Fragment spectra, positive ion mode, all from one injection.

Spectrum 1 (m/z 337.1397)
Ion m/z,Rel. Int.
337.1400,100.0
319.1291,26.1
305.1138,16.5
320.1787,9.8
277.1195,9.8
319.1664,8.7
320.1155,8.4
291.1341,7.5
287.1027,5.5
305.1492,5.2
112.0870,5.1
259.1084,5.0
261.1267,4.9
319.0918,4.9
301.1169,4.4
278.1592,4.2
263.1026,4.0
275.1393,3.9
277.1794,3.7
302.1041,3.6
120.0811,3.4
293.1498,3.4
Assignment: Ion C16H21N2O6+, likely [M+H]+ of C16H20N2O6; structure open. Confidence 0.78. Observed at 152 s.
Assigned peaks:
120.0811 = C8H10N+
259.1084 = C14H15N2O3+
263.1026 = C13H15N2O4+
275.1393 = C15H19N2O3+
277.1195 = C14H17N2O4+
287.1027 = C15H15N2O4+
291.1341 = C15H19N2O4+
293.1498 = C15H21N2O4+
305.1138 = C15H17N2O5+
319.1291 = C16H19N2O5+
337.1400 = precursor

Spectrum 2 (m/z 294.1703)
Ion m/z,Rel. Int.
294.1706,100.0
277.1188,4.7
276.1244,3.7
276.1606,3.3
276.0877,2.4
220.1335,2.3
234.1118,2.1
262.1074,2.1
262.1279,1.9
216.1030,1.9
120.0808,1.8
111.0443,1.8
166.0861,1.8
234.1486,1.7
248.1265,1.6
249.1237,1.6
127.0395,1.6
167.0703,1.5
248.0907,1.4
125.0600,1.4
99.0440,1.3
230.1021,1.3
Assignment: Ion formula probably C16H24NO4+. Confidence 0.79. Observed at 159 s.
Assigned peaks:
99.0440 = C5H7O2+
111.0443 = C6H7O2+
120.0808 = C8H10N+
125.0600 = C7H9O2+
127.0395 = C6H7O3+
166.0861 = C9H12NO2+
167.0703 = C9H11O3+
216.1030 = C13H14NO2+
220.1335 = C13H18NO2+
234.1118 = C13H16NO3+
234.1486 = C14H20NO2+
276.1606 = C16H22NO3+
294.1706 = precursor

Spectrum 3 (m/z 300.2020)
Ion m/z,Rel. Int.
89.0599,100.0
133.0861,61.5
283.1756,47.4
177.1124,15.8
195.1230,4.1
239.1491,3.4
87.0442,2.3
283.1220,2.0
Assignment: [M+NH4]+ of C12H26O7, probably Hexaethylene glycol, OCCOCCOCCOCCOCCOCCO. Class: Organooxygen compounds. Confidence 0.84. Observed at 154 s.
Ranked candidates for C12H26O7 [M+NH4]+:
Hexaethylene glycol, OCCOCCOCCOCCOCCOCCO (0.84)
not listed (0.16)
Assigned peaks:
89.0599 = C4H9O2+
133.0861 = C6H13O3+
195.1230 = C8H19O5+
283.1756 = C12H27O7+

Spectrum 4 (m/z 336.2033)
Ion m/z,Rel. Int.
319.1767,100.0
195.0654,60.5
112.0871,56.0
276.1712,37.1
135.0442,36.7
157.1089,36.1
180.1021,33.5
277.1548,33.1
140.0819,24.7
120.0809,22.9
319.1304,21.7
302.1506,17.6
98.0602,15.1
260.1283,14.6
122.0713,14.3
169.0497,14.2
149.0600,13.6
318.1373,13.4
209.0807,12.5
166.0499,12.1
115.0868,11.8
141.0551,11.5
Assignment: Ion formula probably C16H26N5O3+. Confidence 0.53. Observed at 154 s.
Assigned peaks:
98.0602 = C5H8NO+
112.0871 = C5H10N3+
115.0868 = C5H11N2O+
120.0809 = C8H10N+
122.0713 = C6H8N3+
135.0442 = C8H7O2+
140.0819 = C6H10N3O+
141.0551 = C7H9O3+
149.0600 = C9H9O2+
157.1089 = C6H13N4O+
166.0499 = C8H8NO3+
180.1021 = C10H14NO2+
209.0807 = C9H11N3O3+•
276.1712 = C15H22N3O2+
277.1548 = C15H21N2O3+
319.1767 = C16H23N4O3+

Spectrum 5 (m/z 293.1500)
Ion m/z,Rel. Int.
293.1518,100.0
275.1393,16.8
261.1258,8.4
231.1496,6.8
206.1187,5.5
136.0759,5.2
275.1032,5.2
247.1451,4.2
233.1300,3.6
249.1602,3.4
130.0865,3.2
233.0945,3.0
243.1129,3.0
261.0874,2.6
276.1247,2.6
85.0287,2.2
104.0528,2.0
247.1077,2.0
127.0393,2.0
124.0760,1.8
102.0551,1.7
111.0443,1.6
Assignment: Precursor loses H2O to 275.1393, CO2 to 249.1602, CH2O2 to 247.1451, C2H4O2 to 233.1300. Fragments with one fitting formula: 136.0759 C8H10NO+, 130.0865 C6H12NO2+, 127.0393 C6H7O3+, 124.0760 C7H10NO+, 111.0443 C6H7O2+, 102.0551 C4H8NO2+, 85.0287 C4H5O2+. Observed at 167 s.

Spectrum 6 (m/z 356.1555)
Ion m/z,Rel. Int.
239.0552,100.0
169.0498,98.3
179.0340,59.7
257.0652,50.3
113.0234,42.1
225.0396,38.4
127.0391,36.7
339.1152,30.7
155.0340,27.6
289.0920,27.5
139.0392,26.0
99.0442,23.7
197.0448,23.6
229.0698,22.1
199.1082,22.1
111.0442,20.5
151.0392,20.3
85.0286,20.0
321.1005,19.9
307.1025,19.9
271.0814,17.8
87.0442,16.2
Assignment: Ion C13H26NO10+, likely [M+NH4]+ of C13H22O10; structure open. Confidence 0.89. Observed at 157 s.
Assigned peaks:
85.0286 = C4H5O2+
87.0442 = C4H7O2+
99.0442 = C5H7O2+
111.0442 = C6H7O2+
113.0234 = C5H5O3+
127.0391 = C6H7O3+
139.0392 = C7H7O3+
151.0392 = C8H7O3+
155.0340 = C7H7O4+
169.0498 = C8H9O4+
179.0340 = C9H7O4+
225.0396 = C10H9O6+
239.0552 = C11H11O6+
257.0652 = C11H13O7+
271.0814 = C12H15O7+
289.0920 = C12H17O8+
307.1025 = C12H19O9+

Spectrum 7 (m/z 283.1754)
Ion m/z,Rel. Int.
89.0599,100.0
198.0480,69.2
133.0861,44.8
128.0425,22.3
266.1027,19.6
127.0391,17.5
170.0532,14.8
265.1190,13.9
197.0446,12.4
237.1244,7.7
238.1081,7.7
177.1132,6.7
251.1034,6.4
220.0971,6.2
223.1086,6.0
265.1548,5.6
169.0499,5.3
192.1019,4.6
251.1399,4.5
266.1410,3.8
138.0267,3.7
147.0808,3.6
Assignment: Fragments with one fitting formula: 133.0861 C6H13O3+, 89.0599 C4H9O2+. Observed at 157 s.

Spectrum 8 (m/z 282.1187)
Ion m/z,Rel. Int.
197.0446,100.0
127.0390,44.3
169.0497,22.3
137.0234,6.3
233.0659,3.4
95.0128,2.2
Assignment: Ion C10H20NO8+, likely [M+NH4]+ of C10H16O8; structure open. Confidence 0.89. Observed at 157 s.
Assigned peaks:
127.0390 = C6H7O3+
137.0234 = C7H5O3+
169.0497 = C8H9O4+
197.0446 = C9H9O5+

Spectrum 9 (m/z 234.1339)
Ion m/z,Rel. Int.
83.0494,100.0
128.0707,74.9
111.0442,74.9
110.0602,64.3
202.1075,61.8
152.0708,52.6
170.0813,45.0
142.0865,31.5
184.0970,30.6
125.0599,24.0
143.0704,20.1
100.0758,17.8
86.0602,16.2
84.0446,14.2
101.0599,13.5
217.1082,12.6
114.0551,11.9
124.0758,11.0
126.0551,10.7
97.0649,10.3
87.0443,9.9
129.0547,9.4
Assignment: Tentatively N-(4-hydroxy-2,5-dimethoxy-6-methyloxan-3-yl)acetamide, COC1OC(C)C(OC)C(O)C1NC(C)=O or a related isomer (C10H19NO5, [M+H]+). Class: Organooxygen compounds. Confidence 0.50. Observed at 141 s.
Assigned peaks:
83.0494 = C5H7O+
84.0446 = C4H6NO+
86.0602 = C4H8NO+
87.0443 = C4H7O2+
97.0649 = C6H9O+
100.0758 = C5H10NO+
101.0599 = C5H9O2+
110.0602 = C6H8NO+
111.0442 = C6H7O2+
114.0551 = C5H8NO2+
124.0758 = C7H10NO+
125.0599 = C7H9O2+
126.0551 = C6H8NO2+
128.0707 = C6H10NO2+
129.0547 = C6H9O3+
142.0865 = C7H12NO2+
143.0704 = C7H11O3+
152.0708 = C8H10NO2+
170.0813 = C8H12NO3+
184.0970 = C9H14NO3+
202.1075 = C9H16NO4+
217.1082 = C10H17O5+

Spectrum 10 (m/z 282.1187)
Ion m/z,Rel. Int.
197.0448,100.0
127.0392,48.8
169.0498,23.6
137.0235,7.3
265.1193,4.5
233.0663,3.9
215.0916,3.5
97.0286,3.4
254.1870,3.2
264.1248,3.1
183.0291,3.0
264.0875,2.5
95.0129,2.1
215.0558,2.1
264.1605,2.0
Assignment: Ion C10H20NO8+, likely [M+NH4]+ of C10H16O8; structure open. Confidence 0.88. Observed at 139 s.
Assigned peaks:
127.0392 = C6H7O3+
137.0235 = C7H5O3+
169.0498 = C8H9O4+
197.0448 = C9H9O5+

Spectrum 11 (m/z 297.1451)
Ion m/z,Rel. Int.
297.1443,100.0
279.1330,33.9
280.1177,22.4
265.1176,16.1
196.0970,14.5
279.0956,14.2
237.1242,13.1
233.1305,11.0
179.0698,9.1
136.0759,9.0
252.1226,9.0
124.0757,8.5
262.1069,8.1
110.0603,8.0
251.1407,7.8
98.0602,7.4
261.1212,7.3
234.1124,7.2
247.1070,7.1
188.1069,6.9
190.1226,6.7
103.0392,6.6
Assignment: Composition C14H21N2O5+; not identified further. Confidence 0.99. Observed at 162 s.
Assigned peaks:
98.0602 = C5H8NO+
103.0392 = C4H7O3+
110.0603 = C6H8NO+
124.0757 = C7H10NO+
136.0759 = C8H10NO+
179.0698 = C10H11O3+
188.1069 = C12H14NO+
190.1226 = C12H16NO+
196.0970 = C10H14NO3+
234.1124 = C13H16NO3+
237.1242 = C12H17N2O3+
247.1070 = C13H15N2O3+
252.1226 = C13H18NO4+
262.1069 = C14H16NO4+
265.1176 = C13H17N2O4+
280.1177 = C14H18NO5+
297.1443 = precursor

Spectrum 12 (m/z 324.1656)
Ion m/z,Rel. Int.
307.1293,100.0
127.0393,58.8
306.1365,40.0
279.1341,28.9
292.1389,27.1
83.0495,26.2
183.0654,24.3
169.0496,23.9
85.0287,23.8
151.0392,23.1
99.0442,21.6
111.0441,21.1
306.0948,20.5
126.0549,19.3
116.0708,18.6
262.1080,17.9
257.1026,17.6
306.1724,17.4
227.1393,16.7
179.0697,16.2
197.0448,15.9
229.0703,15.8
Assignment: Ion formula probably C13H26NO8+. The call may need more than this one scan. Confidence 0.64. Observed at 141 s.
Assigned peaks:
83.0495 = C5H7O+
85.0287 = C4H5O2+
99.0442 = C5H7O2+
111.0441 = C6H7O2+
116.0708 = C5H10NO2+
126.0549 = C6H8NO2+
127.0393 = C6H7O3+
151.0392 = C8H7O3+
169.0496 = C8H9O4+
179.0697 = C10H11O3+
229.0703 = C10H13O6+
257.1026 = C12H17O6+
292.1389 = C12H22NO7+

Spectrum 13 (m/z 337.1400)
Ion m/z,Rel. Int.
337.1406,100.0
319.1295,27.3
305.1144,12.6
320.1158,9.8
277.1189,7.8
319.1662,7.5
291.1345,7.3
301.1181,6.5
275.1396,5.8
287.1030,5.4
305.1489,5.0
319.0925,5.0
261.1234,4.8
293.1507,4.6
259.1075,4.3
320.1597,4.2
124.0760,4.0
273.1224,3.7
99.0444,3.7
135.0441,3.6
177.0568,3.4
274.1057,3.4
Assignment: Ion C16H21N2O6+, likely [M+H]+ of C16H20N2O6; structure open. Confidence 0.73. Observed at 139 s.
Assigned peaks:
99.0444 = C5H7O2+
124.0760 = C7H10NO+
135.0441 = C8H7O2+
177.0568 = C13H7N+•
259.1075 = C14H15N2O3+
261.1234 = C14H17N2O3+
275.1396 = C15H19N2O3+
277.1189 = C14H17N2O4+
287.1030 = C15H15N2O4+
291.1345 = C15H19N2O4+
293.1507 = C15H21N2O4+
301.1181 = C16H17N2O4+
305.1144 = C15H17N2O5+
319.1295 = C16H19N2O5+
337.1406 = precursor

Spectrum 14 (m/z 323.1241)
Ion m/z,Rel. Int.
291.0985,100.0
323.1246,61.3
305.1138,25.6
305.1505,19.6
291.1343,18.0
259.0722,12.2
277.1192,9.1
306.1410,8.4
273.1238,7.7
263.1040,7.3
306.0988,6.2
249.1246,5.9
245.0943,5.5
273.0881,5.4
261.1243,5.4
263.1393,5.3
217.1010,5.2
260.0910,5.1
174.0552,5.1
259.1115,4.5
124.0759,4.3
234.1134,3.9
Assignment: Ion formula probably C15H19N2O6+. Confidence 0.53. Observed at 166 s.
Assigned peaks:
124.0759 = C7H10NO+
174.0552 = C10H8NO2+
249.1246 = C13H17N2O3+
259.0722 = C13H11N2O4+
261.1243 = C14H17N2O3+
273.0881 = C14H13N2O4+
277.1192 = C14H17N2O4+
291.0985 = C14H15N2O5+
305.1138 = C15H17N2O5+
323.1246 = precursor

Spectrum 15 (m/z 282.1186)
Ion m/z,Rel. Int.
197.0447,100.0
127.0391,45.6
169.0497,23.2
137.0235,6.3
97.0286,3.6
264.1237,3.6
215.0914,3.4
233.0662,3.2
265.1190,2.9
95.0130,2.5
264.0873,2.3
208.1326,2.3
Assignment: Ion C10H20NO8+, likely [M+NH4]+ of C10H16O8; structure open. Confidence 0.89. Observed at 151 s.
Assigned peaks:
127.0391 = C6H7O3+
137.0235 = C7H5O3+
169.0497 = C8H9O4+
197.0447 = C9H9O5+

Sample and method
Source given for the study: Ocean Environmental Samples
Mass spectrometer: Q Exactive
Study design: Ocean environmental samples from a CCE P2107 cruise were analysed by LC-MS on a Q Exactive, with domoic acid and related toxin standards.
Method: Q Exactive
Setting: ocean, CCE P2107 cruise
Project: 220420 CCEP2107JA EnvMetabOrbi
